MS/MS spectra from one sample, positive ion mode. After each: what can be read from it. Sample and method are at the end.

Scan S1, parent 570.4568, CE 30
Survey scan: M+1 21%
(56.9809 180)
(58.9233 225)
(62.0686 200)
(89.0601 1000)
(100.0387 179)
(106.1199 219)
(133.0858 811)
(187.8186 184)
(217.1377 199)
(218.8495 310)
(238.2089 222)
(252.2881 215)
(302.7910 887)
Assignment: Formula: undetermined. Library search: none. RT = 13.2 min

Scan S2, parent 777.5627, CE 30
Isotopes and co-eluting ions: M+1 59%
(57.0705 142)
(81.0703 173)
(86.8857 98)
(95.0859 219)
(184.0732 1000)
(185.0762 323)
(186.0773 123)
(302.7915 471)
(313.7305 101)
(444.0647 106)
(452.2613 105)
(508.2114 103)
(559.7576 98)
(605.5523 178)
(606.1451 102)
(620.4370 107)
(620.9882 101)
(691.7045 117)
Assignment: Formula: undetermined. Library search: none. RT = 13.1 min

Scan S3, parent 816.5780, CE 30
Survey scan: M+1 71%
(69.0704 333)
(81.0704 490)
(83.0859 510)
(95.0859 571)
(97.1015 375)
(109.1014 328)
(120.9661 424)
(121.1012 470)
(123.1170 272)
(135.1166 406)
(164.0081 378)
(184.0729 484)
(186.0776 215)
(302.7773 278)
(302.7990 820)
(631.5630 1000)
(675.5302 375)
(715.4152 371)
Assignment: Formula: undetermined. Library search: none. RT = 13.1 min

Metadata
Instrument: Thermo Q Exactive HF-X Orbitrap
Preparation in this study: Cells treated 24 h, MTBE/methanol lipid extraction with SPLASH LIPIDOMIX internal standard; reversed phase C30 LC, Q Exactive HF-X, polarity switching, MS 200-1400 m/z.
Sample metadata: method: data-dependent MS2, positive mode; run type: pooled QC; chromatography: Reversed phase; Thermo Accucore C30 (150 x 2.1mm,2.6um); material: Hep3B Cells
Data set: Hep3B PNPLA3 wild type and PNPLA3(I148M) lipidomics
